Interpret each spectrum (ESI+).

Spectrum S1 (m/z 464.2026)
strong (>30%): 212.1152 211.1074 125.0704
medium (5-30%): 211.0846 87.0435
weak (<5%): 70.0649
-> Fragments with one fitting formula: 125.0704 C6H9N2O+, 87.0435 C4H7O2+. Eluted at 164 s.

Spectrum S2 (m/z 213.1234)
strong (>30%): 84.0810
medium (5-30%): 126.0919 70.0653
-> Likely formula C10H16N2O3 ([M+H]+, ion C10H17N2O3+). Confidence 0.75. Eluted at 156 s.
Chance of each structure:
- 10% Pro-Pro, O=C(O)C1CCCN1C(=O)C1CCCN1 as [M+H]+
- 3% N,N'-Diacetyl-lysine, CC(=O)NCCCCC(NC(C)=O)C(=O)O as [M+H-H2O]+
- 87% other
Peak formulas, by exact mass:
- 126.0919: C7H12NO+ (C3H5NO2 lost)
- 84.0810: C5H10N+
- 70.0653: C4H8N+

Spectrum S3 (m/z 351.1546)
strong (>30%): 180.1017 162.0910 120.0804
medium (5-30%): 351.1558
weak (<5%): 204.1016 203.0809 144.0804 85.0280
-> Ion formula probably C17H23N2O6+. Confidence 0.71. Eluted at 140 s.
Chance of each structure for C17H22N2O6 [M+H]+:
- 7% COC(=O)C(Cc1ccccc1)NC(=O)C(CCC(=O)O)NC(C)=O (in silico)
- 3% COC(=O)CC(NC(C)=O)C(=O)NC(Cc1ccccc1)C(=O)OC
- 90% other
Peak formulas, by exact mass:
- 351.1558: C17H23N2O6+ (precursor)
- 204.1016: C12H14NO2+
- 203.0809: C11H11N2O2+
- 180.1017: C10H14NO2+
- 162.0910: C10H12NO+
- 144.0804: C10H10N+
- 120.0804: C8H10N+
- 85.0280: C4H5O2+

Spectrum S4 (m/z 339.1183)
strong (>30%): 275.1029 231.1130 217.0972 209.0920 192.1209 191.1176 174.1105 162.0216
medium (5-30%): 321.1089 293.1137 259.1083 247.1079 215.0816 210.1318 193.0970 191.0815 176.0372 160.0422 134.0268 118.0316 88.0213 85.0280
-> Likely formula C15H18N2O7 ([M+H]+, ion C15H19N2O7+). Confidence 0.81. Eluted at 158 s.
Chance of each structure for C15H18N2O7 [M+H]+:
- 34% COc1cc(N2C(=O)NC(CCC(=O)O)C2=O)cc(OC)c1OC
- 3% O=C(O)COCC(=O)Nc1cc(C(=O)O)ccc1N1CCOCC1 (in silico)
- 63% other
Peak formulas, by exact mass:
- 293.1137: C14H17N2O5+ (CH2O2 lost)
- 275.1029: C14H15N2O4+ (CH2O2 + H2O lost)
- 247.1079: C13H15N2O3+ (C2H4O4 lost)
- 231.1130: C13H15N2O2+
- 217.0972: C12H13N2O2+
- 215.0816: C12H11N2O2+
- 209.0920: C10H13N2O3+
- 193.0970: C10H13N2O2+
- 191.1176: C11H15N2O+
- 191.0815: C10H11N2O2+
- 85.0280: C4H5O2+

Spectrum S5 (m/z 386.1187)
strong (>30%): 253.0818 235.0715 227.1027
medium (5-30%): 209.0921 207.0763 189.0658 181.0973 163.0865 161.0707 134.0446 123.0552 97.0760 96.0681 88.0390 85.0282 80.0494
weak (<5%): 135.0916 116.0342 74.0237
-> Fragments with one fitting formula: 123.0552 C6H7N2O+, 97.0760 C5H9N2+, 88.0390 C3H6NO2+, 85.0282 C4H5O2+, 80.0494 C5H6N+. Formula candidates: C15H20N3O9+ (score 0.19, explains 97%). Eluted at 176 s.

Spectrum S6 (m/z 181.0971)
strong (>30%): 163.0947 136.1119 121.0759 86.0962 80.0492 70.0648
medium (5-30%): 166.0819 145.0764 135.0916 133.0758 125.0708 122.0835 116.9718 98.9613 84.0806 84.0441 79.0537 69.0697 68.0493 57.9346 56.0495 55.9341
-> Mass differences fit CH2O2 to 135.0916, C2H4O2 to 121.0759. Fragments with one fitting formula: 135.0916 C8H11N2+, 133.0758 C8H9N2+, 125.0708 C6H9N2O+, 121.0759 C7H9N2+, 86.0962 C5H12N+, 84.0806 C5H10N+, 84.0441 C4H6NO+, 80.0492 C5H6N+, 79.0537 C6H7+, 70.0648 C4H8N+, 69.0697 C5H9+, 68.0493 C4H6N+, 56.0495 C3H6N+. Eluted at 145 s.

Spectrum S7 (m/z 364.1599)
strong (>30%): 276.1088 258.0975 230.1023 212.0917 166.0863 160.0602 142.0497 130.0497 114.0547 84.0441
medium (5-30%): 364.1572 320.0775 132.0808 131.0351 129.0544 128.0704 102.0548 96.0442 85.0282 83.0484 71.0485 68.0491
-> Likely formula C15H25NO9 ([M+H]+, ion C15H26NO9+). Confidence 0.85. Eluted at 155 s.
Chance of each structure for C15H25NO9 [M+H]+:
- 20% O=C(O)CCC(NC(=O)CCCCC(=O)OCCOCCO)C(=O)O (in silico)
- 80% other
Peak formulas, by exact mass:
- 364.1572: C15H26NO9+ (precursor)
- 258.0975: C11H16NO6+
- 230.1023: C10H16NO5+
- 212.0917: C10H14NO4+
- 166.0863: C9H12NO2+
- 160.0602: C6H10NO4+
- 142.0497: C6H8NO3+
- 132.0808: C9H10N+
- 130.0497: C5H8NO3+
- 129.0544: C6H9O3+
- 128.0704: C6H10NO2+
- 114.0547: C5H8NO2+
- 102.0548: C4H8NO2+
- 96.0442: C5H6NO+
- 85.0282: C4H5O2+
- 84.0441: C4H6NO+
- 83.0484: C5H7O+
- 71.0485: C4H7O+
- 68.0491: C4H6N+

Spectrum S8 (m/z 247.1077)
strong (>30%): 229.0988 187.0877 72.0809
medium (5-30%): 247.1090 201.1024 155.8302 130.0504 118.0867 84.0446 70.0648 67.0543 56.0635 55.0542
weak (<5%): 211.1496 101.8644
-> Likely formula C13H14N2O3 ([M+H]+, ion C13H15N2O3+). Eluted at 143 s.

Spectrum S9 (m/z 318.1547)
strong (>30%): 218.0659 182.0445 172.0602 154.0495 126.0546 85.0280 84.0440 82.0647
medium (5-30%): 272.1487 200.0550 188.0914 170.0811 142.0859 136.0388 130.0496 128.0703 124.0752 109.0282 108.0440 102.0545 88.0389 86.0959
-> Likely formula C14H23NO7 ([M+H]+, ion C14H24NO7+). Confidence 0.91. Eluted at 151 s.
Peak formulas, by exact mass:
- 272.1487: C13H22NO5+ (CH2O2 lost)
- 218.0659: C8H12NO6+
- 200.0550: C8H10NO5+
- 188.0914: C8H14NO4+
- 172.0602: C7H10NO4+
- 170.0811: C8H12NO3+
- 154.0495: C7H8NO3+
- 142.0859: C7H12NO2+
- 136.0388: C7H6NO2+
- 130.0496: C5H8NO3+
- 128.0703: C6H10NO2+
- 126.0546: C6H8NO2+
- 124.0752: C7H10NO+
- 109.0282: C6H5O2+
- 108.0440: C6H6NO+
- 102.0545: C4H8NO2+
- 88.0389: C3H6NO2+
- 86.0959: C5H12N+
- 85.0280: C4H5O2+
- 84.0440: C4H6NO+
- 82.0647: C5H8N+

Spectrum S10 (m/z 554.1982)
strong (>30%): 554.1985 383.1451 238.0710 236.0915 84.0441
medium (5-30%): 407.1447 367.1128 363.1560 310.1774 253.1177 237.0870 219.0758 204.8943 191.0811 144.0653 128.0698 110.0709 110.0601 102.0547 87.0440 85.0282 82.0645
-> Fragments with one fitting formula: 144.0653 C6H10NO3+, 110.0709 C5H8N3+, 110.0601 C6H8NO+, 102.0547 C4H8NO2+, 87.0440 C4H7O2+, 85.0282 C4H5O2+, 84.0441 C4H6NO+, 82.0645 C5H8N+. Formula candidates: C24H32N3O12+ (score 0.10, explains 94%). Eluted at 156 s.

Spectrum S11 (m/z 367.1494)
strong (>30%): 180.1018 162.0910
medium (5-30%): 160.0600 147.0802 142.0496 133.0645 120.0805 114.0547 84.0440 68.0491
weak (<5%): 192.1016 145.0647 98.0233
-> Fragments with one fitting formula: 160.0600 C6H10NO4+, 142.0496 C6H8NO3+, 120.0805 C8H10N+, 114.0547 C5H8NO2+, 84.0440 C4H6NO+, 68.0491 C4H6N+. Formula candidates: C17H23N2O7+ (score 0.28, explains 100%). Eluted at 146 s.

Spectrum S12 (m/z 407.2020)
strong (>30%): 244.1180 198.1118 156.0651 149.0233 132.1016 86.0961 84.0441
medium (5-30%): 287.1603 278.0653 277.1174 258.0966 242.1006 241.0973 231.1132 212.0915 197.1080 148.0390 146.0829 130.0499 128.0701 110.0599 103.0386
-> Ion formula probably C17H31N2O9+. Confidence 0.84. Eluted at 170 s.
Peak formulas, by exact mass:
- 287.1603: C13H23N2O5+
- 277.1174: C14H17N2O4+
- 258.0966: C11H16NO6+
- 244.1180: C11H18NO5+
- 212.0915: C10H14NO4+
- 198.1118: C10H16NO3+
- 197.1080: C13H13N2+
- 156.0651: C7H10NO3+
- 149.0233: C8H5O3+
- 148.0390: C8H6NO2+
- 132.1016: C6H14NO2+
- 130.0499: C5H8NO3+
- 128.0701: C6H10NO2+
- 110.0599: C6H8NO+
- 103.0386: C4H7O3+
- 86.0961: C5H12N+
- 84.0441: C4H6NO+

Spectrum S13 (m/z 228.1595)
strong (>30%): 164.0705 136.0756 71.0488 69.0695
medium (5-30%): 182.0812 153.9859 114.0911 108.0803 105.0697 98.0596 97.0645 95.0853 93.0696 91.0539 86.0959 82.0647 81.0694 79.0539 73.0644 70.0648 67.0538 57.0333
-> Likely formula C12H21NO3 ([M+H]+, ion C12H22NO3+). Confidence 0.72. Eluted at 165 s.
Peak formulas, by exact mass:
- 114.0911: C6H12NO+
- 108.0803: C7H10N+
- 105.0697: C8H9+
- 98.0596: C5H8NO+
- 97.0645: C6H9O+
- 95.0853: C7H11+
- 93.0696: C7H9+
- 91.0539: C7H7+
- 86.0959: C5H12N+
- 82.0647: C5H8N+
- 81.0694: C6H9+
- 79.0539: C6H7+
- 73.0644: C4H9O+
- 71.0488: C4H7O+
- 70.0648: C4H8N+
- 69.0695: C5H9+
- 67.0538: C5H7+
- 57.0333: C3H5O+

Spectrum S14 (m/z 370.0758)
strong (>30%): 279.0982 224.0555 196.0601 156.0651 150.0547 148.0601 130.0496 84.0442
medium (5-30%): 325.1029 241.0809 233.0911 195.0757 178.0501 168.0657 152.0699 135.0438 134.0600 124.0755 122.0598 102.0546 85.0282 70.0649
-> Fragments with one fitting formula: 168.0657 C8H10NO3+, 156.0651 C7H10NO3+, 152.0699 C8H10NO2+, 148.0601 C5H10NO4+, 130.0496 C5H8NO3+, 124.0755 C7H10NO+, 122.0598 C7H8NO+, 102.0546 C4H8NO2+, 85.0282 C4H5O2+, 84.0442 C4H6NO+, 70.0649 C4H8N+. Eluted at 129 s.

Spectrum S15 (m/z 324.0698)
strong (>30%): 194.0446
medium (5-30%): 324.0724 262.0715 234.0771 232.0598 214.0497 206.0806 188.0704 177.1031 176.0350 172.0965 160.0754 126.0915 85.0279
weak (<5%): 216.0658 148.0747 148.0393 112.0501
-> Likely formula C14H13NO8 ([M+H]+, ion C14H14NO8+). Confidence 0.86. Eluted at 142 s.
Chance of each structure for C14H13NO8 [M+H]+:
- 21% O=C(O)CCC(C(=O)O)N1Cc2c(C(=O)O)cc(O)cc2C1=O (in silico)
- 79% other
Peak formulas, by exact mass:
- 324.0724: C14H14NO8+ (precursor)
- 262.0715: C13H12NO5+ (CH2O3 lost)
- 232.0598: C12H10NO4+ (C2H4O4 lost)
- 216.0658: C12H10NO3+
- 214.0497: C12H8NO3+
- 206.0806: C11H12NO3+
- 194.0446: C9H8NO4+
- 188.0704: C11H10NO2+
- 160.0754: C10H10NO+
- 148.0747: C9H10NO+
- 148.0393: C8H6NO2+
- 85.0279: C4H5O2+

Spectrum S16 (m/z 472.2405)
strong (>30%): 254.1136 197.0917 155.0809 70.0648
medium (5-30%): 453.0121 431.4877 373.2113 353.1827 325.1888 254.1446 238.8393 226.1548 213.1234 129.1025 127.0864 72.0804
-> Likely formula C20H33N5O8 ([M+H]+, ion C20H34N5O8+). A better scan would help confirm this. Confidence 0.79. Eluted at 154 s.
Peak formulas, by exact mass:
- 373.2113: C19H27N5O3+•
- 254.1446: C7H20N5O5+
- 254.1136: C11H16N3O4+
- 226.1548: C11H20N3O2+
- 213.1234: C10H17N2O3+
- 197.0917: C9H13N2O3+
- 155.0809: C7H11N2O2+
- 129.1025: C6H13N2O+
- 127.0864: C6H11N2O+
- 72.0804: C4H10N+
- 70.0648: C4H8N+

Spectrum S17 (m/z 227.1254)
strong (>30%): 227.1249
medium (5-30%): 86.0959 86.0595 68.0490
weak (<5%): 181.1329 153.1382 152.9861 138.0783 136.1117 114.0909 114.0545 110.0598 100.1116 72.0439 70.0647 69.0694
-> Fragments with one fitting formula: 153.1382 C9H17N2+, 136.1117 C9H14N+, 86.0959 C5H12N+, 70.0647 C4H8N+, 69.0694 C5H9+, 68.0490 C4H6N+. Formula candidates: C8H15N6O2+ (score 0.15, explains 83%). Eluted at 150 s.

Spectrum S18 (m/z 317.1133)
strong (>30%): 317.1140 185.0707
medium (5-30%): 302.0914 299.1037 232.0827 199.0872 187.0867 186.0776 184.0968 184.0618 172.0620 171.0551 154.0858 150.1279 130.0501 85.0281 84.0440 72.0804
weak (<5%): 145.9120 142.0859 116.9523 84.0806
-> Ion formula probably C16H17N2O5+. Confidence 0.64. Eluted at 138 s.
Peak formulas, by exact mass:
- 317.1140: C16H17N2O5+ (precursor)
- 199.0872: C12H11N2O+
- 187.0867: C11H11N2O+
- 186.0776: C11H10N2O+•
- 185.0707: C11H9N2O+
- 184.0618: C11H8N2O+•
- 172.0620: C10H8N2O+•
- 171.0551: C10H7N2O+
- 154.0858: C8H12NO2+
- 142.0859: C7H12NO2+
- 130.0501: C5H8NO3+
- 85.0281: C4H5O2+
- 84.0806: C5H10N+
- 84.0440: C4H6NO+
- 72.0804: C4H10N+

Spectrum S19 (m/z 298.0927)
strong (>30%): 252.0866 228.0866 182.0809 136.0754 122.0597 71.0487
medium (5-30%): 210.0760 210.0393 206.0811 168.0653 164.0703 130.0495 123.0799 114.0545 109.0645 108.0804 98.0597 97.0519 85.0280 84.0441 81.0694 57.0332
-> Likely formula C13H15NO7 ([M+H]+, ion C13H16NO7+). Confidence 0.85. Eluted at 131 s.
Peak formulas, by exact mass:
- 252.0866: C12H14NO5+ (CH2O2 lost)
- 228.0866: C10H14NO5+ (C3H2O2 lost)
- 210.0760: C10H12NO4+ (C3H4O3 lost)
- 210.0393: C9H8NO5+ (C4H8O2 lost)
- 206.0811: C11H12NO3+ (C2H4O4 lost)
- 182.0809: C9H12NO3+
- 168.0653: C8H10NO3+
- 164.0703: C9H10NO2+
- 136.0754: C8H10NO+
- 130.0495: C5H8NO3+
- 123.0799: C8H11O+
- 122.0597: C7H8NO+
- 114.0545: C5H8NO2+
- 109.0645: C7H9O+
- 108.0804: C7H10N+
- 98.0597: C5H8NO+
- 85.0280: C4H5O2+
- 84.0441: C4H6NO+
- 81.0694: C6H9+
- 71.0487: C4H7O+
- 57.0332: C3H5O+

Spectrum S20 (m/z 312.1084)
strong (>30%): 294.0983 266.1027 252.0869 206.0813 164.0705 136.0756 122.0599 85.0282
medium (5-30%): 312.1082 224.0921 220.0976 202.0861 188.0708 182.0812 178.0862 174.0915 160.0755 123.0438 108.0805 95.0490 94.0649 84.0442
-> Ion formula probably C14H18NO7+. Confidence 0.87. Eluted at 130 s.
Peak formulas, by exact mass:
- 312.1082: C14H18NO7+ (precursor)
- 266.1027: C13H16NO5+ (CH2O2 lost)
- 252.0869: C12H14NO5+ (C2H4O2 lost)
- 224.0921: C11H14NO4+ (C3H4O3 lost)
- 206.0813: C11H12NO3+
- 202.0861: C12H12NO2+
- 188.0708: C11H10NO2+
- 182.0812: C9H12NO3+
- 178.0862: C10H12NO2+
- 174.0915: C11H12NO+
- 164.0705: C9H10NO2+
- 160.0755: C10H10NO+
- 136.0756: C8H10NO+
- 123.0438: C7H7O2+
- 122.0599: C7H8NO+
- 108.0805: C7H10N+
- 95.0490: C6H7O+
- 94.0649: C6H8N+
- 85.0282: C4H5O2+
- 84.0442: C4H6NO+

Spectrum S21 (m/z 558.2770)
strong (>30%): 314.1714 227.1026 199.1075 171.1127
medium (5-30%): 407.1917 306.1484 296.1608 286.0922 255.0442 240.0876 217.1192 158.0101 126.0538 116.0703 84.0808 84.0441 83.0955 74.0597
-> Fragments with one fitting formula: 171.1127 C8H15N2O2+, 116.0703 C5H10NO2+, 84.0808 C5H10N+, 84.0441 C4H6NO+, 74.0597 C3H8NO+. Eluted at 165 s.

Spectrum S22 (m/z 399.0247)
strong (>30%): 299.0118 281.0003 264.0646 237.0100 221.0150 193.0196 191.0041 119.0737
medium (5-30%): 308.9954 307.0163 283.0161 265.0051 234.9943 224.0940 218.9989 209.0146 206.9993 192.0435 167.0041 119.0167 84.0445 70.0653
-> Fragments with one fitting formula: 84.0445 C4H6NO+, 70.0653 C4H8N+. Eluted at 131 s.

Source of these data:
Species: Amycolatopsis japonicum
MS platform: Orbitrap ID-X
Preparation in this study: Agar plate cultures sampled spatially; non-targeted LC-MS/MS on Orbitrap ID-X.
Setting: agar plate
Study: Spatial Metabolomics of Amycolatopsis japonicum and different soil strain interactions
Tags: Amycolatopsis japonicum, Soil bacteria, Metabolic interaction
